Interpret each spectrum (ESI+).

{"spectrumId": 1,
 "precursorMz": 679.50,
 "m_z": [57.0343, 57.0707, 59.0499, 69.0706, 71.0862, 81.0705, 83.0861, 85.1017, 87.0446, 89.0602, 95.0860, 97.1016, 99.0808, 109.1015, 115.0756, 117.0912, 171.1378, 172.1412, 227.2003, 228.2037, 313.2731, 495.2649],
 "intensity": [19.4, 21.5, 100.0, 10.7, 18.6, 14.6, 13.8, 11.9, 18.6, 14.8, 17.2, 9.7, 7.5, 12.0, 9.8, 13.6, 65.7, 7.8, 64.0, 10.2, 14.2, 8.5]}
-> Small ions: 117.0912 C6H13O2+, 115.0756 C6H11O2+, 109.1015 C8H13+, 99.0808 C6H11O+, 97.1016 C7H13+, 95.0860 C7H11+, 89.0602 C4H9O2+, 87.0446 C4H7O2+, 85.1017 C6H13+, 83.0861 C6H11+, 81.0705 C6H9+, 71.0862 C5H11+, 69.0706 C5H9+, 59.0499 C3H7O+, 57.0707 C4H9+, 57.0343 C3H5O+. It comes off at 2132 s.

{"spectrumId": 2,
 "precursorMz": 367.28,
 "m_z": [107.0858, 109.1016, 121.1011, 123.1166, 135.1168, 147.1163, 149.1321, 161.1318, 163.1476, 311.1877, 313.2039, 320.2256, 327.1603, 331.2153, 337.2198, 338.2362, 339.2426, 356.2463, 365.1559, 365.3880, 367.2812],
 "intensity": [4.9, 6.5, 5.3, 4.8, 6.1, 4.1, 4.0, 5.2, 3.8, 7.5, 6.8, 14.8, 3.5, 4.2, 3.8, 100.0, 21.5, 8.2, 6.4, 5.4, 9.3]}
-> Small ions: 135.1168 C10H15+, 121.1011 C9H13+, 109.1016 C8H13+. It comes off at 2128 s.

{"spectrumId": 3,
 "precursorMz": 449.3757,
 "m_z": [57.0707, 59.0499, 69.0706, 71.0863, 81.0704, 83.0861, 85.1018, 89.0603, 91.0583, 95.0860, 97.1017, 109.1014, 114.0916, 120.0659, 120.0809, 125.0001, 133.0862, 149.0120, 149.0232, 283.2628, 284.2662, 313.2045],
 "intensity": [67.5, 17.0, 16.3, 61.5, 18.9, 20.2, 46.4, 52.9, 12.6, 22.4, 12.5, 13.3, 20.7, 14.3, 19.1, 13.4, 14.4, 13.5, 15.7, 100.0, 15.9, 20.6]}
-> Small ions: 133.0862 C6H13O3+, 120.0809 C8H10N+, 120.0659 C4H10NO3+, 114.0916 C6H12NO+, 109.1014 C8H13+, 97.1017 C7H13+, 95.0860 C7H11+, 89.0603 C4H9O2+, 85.1018 C6H13+, 83.0861 C6H11+, 81.0704 C6H9+, 71.0863 C5H11+, 69.0706 C5H9+, 59.0499 C3H7O+, 57.0707 C4H9+. Often a marker: 120.0809 (phenylalanine immonium), 89.0603 (polyethylene glycol unit); isomers are possible. It comes off at 2122 s.

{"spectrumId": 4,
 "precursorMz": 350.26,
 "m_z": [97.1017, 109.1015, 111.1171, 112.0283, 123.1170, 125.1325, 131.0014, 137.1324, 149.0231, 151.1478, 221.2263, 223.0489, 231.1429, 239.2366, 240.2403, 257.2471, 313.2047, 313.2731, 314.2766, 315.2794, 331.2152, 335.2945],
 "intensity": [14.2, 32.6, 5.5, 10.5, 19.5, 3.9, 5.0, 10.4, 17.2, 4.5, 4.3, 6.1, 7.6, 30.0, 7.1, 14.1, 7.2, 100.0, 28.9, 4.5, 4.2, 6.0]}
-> Small ions: 137.1324 C10H17+, 123.1170 C9H15+, 111.1171 C8H15+, 109.1015 C8H13+, 97.1017 C7H13+. It comes off at 2130 s.

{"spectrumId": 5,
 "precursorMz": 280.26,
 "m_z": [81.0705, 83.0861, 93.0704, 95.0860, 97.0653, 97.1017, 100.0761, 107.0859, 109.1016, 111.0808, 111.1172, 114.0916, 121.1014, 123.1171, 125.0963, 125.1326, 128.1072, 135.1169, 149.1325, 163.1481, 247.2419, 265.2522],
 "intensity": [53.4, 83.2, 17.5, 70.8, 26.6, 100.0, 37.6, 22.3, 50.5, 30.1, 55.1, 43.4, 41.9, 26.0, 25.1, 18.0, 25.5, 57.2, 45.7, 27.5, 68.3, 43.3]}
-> Not annotated. It comes off at 2122 s.

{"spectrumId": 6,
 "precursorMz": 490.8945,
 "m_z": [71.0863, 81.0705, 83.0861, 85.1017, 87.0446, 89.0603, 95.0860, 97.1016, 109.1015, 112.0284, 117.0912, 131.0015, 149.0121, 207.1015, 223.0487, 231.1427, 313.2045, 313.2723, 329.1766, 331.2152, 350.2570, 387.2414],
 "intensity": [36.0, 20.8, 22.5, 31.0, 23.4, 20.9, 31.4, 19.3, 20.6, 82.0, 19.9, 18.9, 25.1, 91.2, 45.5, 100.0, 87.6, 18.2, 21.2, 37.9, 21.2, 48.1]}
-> Small ions: 117.0912 C6H13O2+, 109.1015 C8H13+, 97.1016 C7H13+, 95.0860 C7H11+, 89.0603 C4H9O2+, 87.0446 C4H7O2+, 85.1017 C6H13+, 83.0861 C6H11+, 81.0705 C6H9+, 71.0863 C5H11+. Often a marker: 89.0603 (polyethylene glycol unit); isomers are possible. It comes off at 2134 s.

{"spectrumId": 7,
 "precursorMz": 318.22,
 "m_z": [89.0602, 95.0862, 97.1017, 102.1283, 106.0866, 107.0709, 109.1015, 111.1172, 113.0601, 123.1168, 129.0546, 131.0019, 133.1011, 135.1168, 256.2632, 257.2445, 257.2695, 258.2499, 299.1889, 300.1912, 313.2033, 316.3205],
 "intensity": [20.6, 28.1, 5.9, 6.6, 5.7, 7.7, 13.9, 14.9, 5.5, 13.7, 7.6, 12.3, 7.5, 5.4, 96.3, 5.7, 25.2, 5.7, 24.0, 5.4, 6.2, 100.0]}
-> Small ions: 135.1168 C10H15+, 133.1011 C10H13+, 123.1168 C9H15+, 113.0601 C6H9O2+, 111.1172 C8H15+, 109.1015 C8H13+, 107.0709 C4H11O3+, 106.0866 C4H12NO2+, 102.1283 C6H16N+, 97.1017 C7H13+, 95.0862 C7H11+, 89.0602 C4H9O2+. Often a marker: 89.0602 (polyethylene glycol unit); isomers are possible. It comes off at 2128 s.

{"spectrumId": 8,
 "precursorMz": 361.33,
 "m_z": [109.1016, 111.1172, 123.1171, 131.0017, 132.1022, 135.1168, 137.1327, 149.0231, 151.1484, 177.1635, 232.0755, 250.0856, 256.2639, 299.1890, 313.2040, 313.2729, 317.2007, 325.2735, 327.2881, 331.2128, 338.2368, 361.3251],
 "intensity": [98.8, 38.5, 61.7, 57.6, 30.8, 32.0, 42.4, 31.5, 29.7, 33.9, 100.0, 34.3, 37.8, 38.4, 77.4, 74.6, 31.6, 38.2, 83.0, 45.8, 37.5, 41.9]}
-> Small ions: 151.1484 C11H19+, 137.1327 C10H17+, 135.1168 C10H15+, 132.1022 C6H14NO2+, 123.1171 C9H15+, 111.1172 C8H15+, 109.1016 C8H13+. It comes off at 2119 s.

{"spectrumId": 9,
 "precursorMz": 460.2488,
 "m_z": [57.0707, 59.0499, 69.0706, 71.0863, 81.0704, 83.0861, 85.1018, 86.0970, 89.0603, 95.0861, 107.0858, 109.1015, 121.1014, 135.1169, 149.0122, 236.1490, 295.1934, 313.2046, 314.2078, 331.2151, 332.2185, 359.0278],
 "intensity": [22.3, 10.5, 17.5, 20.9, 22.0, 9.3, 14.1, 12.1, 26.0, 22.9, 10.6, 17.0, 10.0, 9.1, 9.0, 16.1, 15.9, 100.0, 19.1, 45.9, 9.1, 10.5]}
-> Small ions: 135.1169 C10H15+, 121.1014 C9H13+, 109.1015 C8H13+, 107.0858 C8H11+, 95.0861 C7H11+, 89.0603 C4H9O2+, 86.0970 C5H12N+, 85.1018 C6H13+, 83.0861 C6H11+, 81.0704 C6H9+, 71.0863 C5H11+, 69.0706 C5H9+, 59.0499 C3H7O+, 57.0707 C4H9+. Often a marker: 89.0603 (polyethylene glycol unit); isomers are possible. It comes off at 2124 s.

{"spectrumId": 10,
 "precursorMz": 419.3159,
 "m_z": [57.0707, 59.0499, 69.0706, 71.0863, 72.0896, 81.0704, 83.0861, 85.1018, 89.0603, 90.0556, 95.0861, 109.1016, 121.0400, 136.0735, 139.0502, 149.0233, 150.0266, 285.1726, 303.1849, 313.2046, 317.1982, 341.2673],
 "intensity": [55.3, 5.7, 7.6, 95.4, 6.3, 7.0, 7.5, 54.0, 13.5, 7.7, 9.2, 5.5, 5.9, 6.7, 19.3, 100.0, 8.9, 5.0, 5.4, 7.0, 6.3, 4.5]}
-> Small ions: 139.0502 C6H7N2O2+, 109.1016 C8H13+, 95.0861 C7H11+, 90.0556 C3H8NO2+, 89.0603 C4H9O2+, 85.1018 C6H13+, 83.0861 C6H11+, 81.0704 C6H9+, 71.0863 C5H11+, 69.0706 C5H9+, 59.0499 C3H7O+, 57.0707 C4H9+. It comes off at 2128 s.

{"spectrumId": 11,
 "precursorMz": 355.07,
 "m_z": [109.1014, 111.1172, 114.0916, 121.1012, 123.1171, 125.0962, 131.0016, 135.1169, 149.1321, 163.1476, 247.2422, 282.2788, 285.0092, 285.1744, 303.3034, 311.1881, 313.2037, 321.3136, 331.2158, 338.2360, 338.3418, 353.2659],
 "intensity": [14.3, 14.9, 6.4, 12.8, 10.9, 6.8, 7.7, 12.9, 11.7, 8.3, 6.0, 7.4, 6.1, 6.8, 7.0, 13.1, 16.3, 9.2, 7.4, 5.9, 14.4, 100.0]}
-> Small ions: 135.1169 C10H15+, 125.0962 C8H13O+, 123.1171 C9H15+, 121.1012 C9H13+, 114.0916 C6H12NO+, 111.1172 C8H15+, 109.1014 C8H13+. It comes off at 2124 s.

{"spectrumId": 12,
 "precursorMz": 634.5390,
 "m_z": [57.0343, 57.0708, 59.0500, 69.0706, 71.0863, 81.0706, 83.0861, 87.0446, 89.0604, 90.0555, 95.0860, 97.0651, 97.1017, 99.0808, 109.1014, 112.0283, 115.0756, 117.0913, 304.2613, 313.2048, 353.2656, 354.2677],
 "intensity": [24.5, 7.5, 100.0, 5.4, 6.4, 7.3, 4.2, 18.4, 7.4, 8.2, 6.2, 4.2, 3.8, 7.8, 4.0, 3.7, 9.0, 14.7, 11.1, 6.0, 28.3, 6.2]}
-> Small ions: 117.0913 C6H13O2+, 115.0756 C6H11O2+, 99.0808 C6H11O+, 95.0860 C7H11+, 90.0555 C3H8NO2+, 89.0604 C4H9O2+, 87.0446 C4H7O2+, 81.0706 C6H9+, 71.0863 C5H11+, 69.0706 C5H9+, 59.0500 C3H7O+, 57.0343 C3H5O+. It comes off at 2129 s.

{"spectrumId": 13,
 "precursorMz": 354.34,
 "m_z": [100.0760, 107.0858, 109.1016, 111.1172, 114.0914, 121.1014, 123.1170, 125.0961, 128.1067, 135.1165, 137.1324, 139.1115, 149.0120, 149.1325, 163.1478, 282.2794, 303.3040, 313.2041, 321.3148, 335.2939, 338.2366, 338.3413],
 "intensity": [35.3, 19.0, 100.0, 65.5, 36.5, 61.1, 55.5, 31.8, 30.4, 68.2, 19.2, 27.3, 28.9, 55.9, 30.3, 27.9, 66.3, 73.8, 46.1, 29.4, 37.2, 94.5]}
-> Small ions: 149.1325 C11H17+, 137.1324 C10H17+, 123.1170 C9H15+, 121.1014 C9H13+, 114.0914 C6H12NO+, 111.1172 C8H15+, 109.1016 C8H13+, 107.0858 C8H11+, 100.0760 C5H10NO+. It comes off at 2138 s.

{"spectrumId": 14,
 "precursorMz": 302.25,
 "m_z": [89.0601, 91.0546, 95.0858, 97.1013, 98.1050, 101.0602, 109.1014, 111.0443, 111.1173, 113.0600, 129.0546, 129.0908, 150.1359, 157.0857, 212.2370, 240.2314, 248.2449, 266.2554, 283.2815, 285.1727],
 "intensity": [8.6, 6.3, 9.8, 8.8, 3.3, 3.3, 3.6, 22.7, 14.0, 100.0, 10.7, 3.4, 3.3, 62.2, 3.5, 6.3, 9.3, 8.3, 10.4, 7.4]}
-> Small ions: 111.1173 C8H15+, 97.1013 C7H13+, 95.0858 C7H11+, 91.0546 C7H7+, 89.0601 C4H9O2+. It comes off at 2127 s.

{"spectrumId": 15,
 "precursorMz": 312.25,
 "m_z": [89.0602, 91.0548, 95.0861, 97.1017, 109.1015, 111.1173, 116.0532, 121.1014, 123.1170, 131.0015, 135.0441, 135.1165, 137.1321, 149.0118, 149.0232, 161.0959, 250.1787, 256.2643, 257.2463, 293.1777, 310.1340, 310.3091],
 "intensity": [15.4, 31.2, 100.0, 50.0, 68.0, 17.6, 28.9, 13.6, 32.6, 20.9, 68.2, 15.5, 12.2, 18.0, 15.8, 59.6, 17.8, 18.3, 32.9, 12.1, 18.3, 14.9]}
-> Small ions: 111.1173 C8H15+, 109.1015 C8H13+, 97.1017 C7H13+, 95.0861 C7H11+, 91.0548 C7H7+, 89.0602 C4H9O2+. Often a marker: 91.0548 (benzyl or tropylium), 89.0602 (polyethylene glycol unit); isomers are possible. It comes off at 2138 s.

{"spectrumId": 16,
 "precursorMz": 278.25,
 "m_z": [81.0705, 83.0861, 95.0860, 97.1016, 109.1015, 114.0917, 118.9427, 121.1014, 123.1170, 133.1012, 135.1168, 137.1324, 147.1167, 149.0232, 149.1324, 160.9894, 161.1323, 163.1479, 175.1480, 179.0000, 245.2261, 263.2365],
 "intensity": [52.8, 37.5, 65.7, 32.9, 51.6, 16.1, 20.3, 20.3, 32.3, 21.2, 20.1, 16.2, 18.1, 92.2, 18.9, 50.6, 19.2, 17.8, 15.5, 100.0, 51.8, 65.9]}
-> Small ions: 121.1014 C9H13+, 114.0917 C6H12NO+, 109.1015 C8H13+, 97.1016 C7H13+, 95.0860 C7H11+, 83.0861 C6H11+, 81.0705 C6H9+. It comes off at 2133 s.

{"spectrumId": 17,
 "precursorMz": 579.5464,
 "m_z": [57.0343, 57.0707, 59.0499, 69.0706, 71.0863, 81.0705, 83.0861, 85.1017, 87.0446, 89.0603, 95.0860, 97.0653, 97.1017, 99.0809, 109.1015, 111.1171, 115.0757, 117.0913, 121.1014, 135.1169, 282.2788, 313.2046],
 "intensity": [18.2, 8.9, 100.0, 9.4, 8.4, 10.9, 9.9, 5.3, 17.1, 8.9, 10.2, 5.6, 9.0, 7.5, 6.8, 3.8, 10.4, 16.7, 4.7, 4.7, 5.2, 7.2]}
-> Small ions: 117.0913 C6H13O2+, 115.0757 C6H11O2+, 109.1015 C8H13+, 99.0809 C6H11O+, 97.1017 C7H13+, 97.0653 C6H9O+, 95.0860 C7H11+, 89.0603 C4H9O2+, 87.0446 C4H7O2+, 85.1017 C6H13+, 83.0861 C6H11+, 81.0705 C6H9+, 71.0863 C5H11+, 69.0706 C5H9+, 59.0499 C3H7O+, 57.0707 C4H9+, 57.0343 C3H5O+. It comes off at 2138 s.

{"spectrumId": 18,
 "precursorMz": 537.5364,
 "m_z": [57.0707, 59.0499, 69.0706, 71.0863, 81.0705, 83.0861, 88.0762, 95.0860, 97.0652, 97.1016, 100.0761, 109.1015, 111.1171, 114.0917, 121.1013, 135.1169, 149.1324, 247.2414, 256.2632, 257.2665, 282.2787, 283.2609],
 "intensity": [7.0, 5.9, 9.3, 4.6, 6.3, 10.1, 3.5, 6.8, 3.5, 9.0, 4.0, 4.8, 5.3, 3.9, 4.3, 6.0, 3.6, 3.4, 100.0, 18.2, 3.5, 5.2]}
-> Small ions: 135.1169 C10H15+, 111.1171 C8H15+, 97.1016 C7H13+, 95.0860 C7H11+, 83.0861 C6H11+, 81.0705 C6H9+, 69.0706 C5H9+, 59.0499 C3H7O+, 57.0707 C4H9+. It comes off at 2132 s.

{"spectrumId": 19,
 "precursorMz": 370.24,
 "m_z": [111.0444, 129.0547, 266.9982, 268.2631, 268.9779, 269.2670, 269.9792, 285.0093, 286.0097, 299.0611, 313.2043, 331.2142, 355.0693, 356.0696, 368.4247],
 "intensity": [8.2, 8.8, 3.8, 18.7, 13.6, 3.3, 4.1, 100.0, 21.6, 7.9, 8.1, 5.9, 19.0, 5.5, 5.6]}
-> Likely siloxane background ion. It comes off at 2125 s.

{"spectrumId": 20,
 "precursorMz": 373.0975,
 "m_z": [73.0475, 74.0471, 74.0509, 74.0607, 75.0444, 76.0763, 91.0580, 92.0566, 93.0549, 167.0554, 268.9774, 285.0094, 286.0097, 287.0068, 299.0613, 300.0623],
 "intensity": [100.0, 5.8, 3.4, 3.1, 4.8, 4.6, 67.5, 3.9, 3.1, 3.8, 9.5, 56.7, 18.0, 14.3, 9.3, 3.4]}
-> Likely siloxane background ion. It comes off at 2139 s.

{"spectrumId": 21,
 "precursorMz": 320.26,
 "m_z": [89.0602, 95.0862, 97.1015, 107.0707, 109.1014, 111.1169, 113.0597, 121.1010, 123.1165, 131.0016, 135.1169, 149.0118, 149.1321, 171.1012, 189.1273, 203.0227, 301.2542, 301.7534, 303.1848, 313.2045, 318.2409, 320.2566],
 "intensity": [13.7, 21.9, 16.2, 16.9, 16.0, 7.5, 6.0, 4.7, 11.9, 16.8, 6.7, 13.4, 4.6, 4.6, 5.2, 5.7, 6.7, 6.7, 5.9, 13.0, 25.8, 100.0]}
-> Small ions: 135.1169 C10H15+, 111.1169 C8H15+, 109.1014 C8H13+, 107.0707 C4H11O3+, 97.1015 C7H13+, 95.0862 C7H11+, 89.0602 C4H9O2+. Often a marker: 89.0602 (polyethylene glycol unit); isomers are possible. It comes off at 2124 s.

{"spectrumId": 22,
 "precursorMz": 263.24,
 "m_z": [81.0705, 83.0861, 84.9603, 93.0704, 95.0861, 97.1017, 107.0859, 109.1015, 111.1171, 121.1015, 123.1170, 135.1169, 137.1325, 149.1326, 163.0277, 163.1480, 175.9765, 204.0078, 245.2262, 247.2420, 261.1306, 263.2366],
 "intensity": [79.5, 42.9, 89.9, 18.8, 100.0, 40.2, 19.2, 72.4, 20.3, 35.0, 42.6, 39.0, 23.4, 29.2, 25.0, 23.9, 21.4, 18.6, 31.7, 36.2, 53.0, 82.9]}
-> Not annotated. It comes off at 2119 s.

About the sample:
Organism or sample type: Theonella swinhoei
MS platform: Q Exactive
Preparation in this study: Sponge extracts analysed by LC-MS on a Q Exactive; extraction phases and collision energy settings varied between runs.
Data set: Theonella swinhoei (white chemotype)
